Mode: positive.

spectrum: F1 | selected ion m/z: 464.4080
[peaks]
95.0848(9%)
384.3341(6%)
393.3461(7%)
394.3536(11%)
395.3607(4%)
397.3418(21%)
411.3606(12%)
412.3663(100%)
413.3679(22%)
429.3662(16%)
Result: Likely formula C29H50O3 ([M+NH4]+, ion C29H54NO3+). Estimated probability 0.86. Elutes at 911 s.
Peak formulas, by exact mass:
- 95.0848: C7H11+
- 397.3418: C28H45O+ (loss of CH9NO2)
- 411.3606: C29H47O+ (loss of 2 H2O + NH3)
- 412.3663: C29H48O+•

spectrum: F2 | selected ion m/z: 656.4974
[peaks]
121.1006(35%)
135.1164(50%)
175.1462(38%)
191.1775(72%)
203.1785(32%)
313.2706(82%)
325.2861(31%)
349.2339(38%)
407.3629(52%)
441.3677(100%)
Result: Tentative composition C39H66N3O5+. Estimated probability 0.56. Elutes at 913 s.
Peak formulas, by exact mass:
- 175.1462: C13H19+
- 191.1775: C14H23+
- 203.1785: C15H23+
- 313.2706: C19H37O3+
- 325.2861: C24H37+
- 349.2339: C21H33O4+
- 407.3629: C30H47+

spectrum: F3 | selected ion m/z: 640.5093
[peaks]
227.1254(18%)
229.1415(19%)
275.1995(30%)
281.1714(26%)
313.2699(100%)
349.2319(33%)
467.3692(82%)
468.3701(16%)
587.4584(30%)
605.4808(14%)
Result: Tentative composition C37H70NO7+. Elutes at 916 s.
Peak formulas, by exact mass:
- 227.1254: C12H19O4+
- 229.1415: C12H21O4+
- 275.1995: C18H27O2+
- 281.1714: C16H25O4+
- 313.2699: C19H37O3+
- 467.3692: C28H51O5+

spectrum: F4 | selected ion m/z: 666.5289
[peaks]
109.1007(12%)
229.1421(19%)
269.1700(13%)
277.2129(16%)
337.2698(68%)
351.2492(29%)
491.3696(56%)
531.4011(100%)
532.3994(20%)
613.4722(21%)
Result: Tentative composition C39H72NO7+. Estimated probability 0.65. Elutes at 916 s.
Peak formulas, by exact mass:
- 109.1007: C8H13+
- 229.1421: C12H21O4+
- 277.2129: C18H29O2+
- 337.2698: C21H37O3+
- 351.2492: C21H35O4+
- 491.3696: C30H51O5+

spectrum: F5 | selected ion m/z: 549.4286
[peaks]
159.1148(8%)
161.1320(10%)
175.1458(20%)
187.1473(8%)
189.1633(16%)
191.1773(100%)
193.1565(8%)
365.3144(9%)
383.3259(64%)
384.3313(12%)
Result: Low-mass fragments fit 159.1148 C12H15+. Elutes at 918 s.

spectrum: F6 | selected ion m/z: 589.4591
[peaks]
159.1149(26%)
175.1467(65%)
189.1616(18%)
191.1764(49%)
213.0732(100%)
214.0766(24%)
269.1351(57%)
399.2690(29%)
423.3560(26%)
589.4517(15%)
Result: Composition C40H61O3+; not identified further. Another ion of the same compound would help confirm this. Elutes at 919 s.

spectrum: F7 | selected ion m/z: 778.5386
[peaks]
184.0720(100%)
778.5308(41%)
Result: Likely formula C44H76NO8P ([M+H]+, ion C44H77NO8P+). Estimated probability 0.72. Elutes at 920 s.
Peak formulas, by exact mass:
- 184.0720: C5H15NO4P+
- 778.5308: precursor

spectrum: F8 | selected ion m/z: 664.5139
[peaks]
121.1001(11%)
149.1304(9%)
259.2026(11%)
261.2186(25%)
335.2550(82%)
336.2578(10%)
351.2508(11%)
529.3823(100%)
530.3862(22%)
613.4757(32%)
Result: Tentative composition C39H70NO7+. Elutes at 922 s.

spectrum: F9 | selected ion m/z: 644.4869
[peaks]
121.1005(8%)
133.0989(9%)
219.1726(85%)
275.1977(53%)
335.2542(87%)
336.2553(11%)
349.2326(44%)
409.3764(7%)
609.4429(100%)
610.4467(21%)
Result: No confident match or formula. Elutes at 923 s.

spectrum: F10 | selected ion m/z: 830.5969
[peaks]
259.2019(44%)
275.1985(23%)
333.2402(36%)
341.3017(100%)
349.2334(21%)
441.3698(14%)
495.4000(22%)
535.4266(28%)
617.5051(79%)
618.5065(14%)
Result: No annotation. Elutes at 924 s.

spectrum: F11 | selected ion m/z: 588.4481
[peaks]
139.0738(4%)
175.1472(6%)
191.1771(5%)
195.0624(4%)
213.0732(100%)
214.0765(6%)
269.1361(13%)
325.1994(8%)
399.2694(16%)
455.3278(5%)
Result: Likely formula C32H58O8 ([M+NH4]+, ion C32H62NO8+). Estimated probability 0.84. Elutes at 925 s.
Peak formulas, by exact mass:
- 139.0738: C8H11O2+
- 175.1472: C13H19+
- 191.1771: C14H23+
- 213.0732: C10H13O5+
- 269.1361: C14H21O5+
- 399.2694: C22H39O6+
Possible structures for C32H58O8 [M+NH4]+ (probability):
- tris(2-ethylhexyl) 2-acetyloxypropane-1,2,3-tricarboxylate, CCCCC(CC)COC(=O)CC(CC(=O)OCC(CC)CCCC)(OC(C)=O)C(=O)OCC(CC)CCCC: 27%
- none of these: 73%

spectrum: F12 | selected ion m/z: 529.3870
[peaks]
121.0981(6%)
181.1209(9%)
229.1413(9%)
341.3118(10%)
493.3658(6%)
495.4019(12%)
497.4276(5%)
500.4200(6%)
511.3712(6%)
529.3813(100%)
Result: Tentative composition C33H53O5+. Elutes at 926 s.

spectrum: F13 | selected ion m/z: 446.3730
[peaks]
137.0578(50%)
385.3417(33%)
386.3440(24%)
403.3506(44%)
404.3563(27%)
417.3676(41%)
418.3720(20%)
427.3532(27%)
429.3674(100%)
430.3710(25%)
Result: Tentative formulas, best first: C27H48N3O2+, score 0.17. Elutes at 927 s.

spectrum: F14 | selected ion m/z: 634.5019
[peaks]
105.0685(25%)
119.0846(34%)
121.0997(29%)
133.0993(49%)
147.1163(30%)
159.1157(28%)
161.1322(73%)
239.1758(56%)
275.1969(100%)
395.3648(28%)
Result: Tentative composition C38H68NO6+. Estimated probability 0.82. Elutes at 928 s.
Peak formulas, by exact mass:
- 105.0685: C8H9+
- 119.0846: C9H11+
- 159.1157: C12H15+
- 275.1969: C18H27O2+
- 395.3648: C29H47+

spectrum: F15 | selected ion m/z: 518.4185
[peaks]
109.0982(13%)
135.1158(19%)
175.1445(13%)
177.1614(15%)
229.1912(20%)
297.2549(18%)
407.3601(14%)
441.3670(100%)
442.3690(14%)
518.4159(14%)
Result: Likely formula C32H52O4 ([M+NH4]+, ion C32H56NO4+). A better scan would help confirm this. Estimated probability 0.93. Elutes at 929 s.
Peak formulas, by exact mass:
- 177.1614: C13H21+
- 297.2549: C22H33+
- 441.3670: C30H49O2+ (loss of C2H7NO2)
- 518.4159: precursor

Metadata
Species: Euphorbia lagascae
MS platform: maXis
Run details: material: whole plant, pooled specimens; setting: botanical garden greenhouse; extract: ethyl acetate then acetonitrile; method: LC-MS/MS reverse phase C18, ESI positive, qTOF maXis II
Project: Metabolomic profiles of 43 Euphorbia species
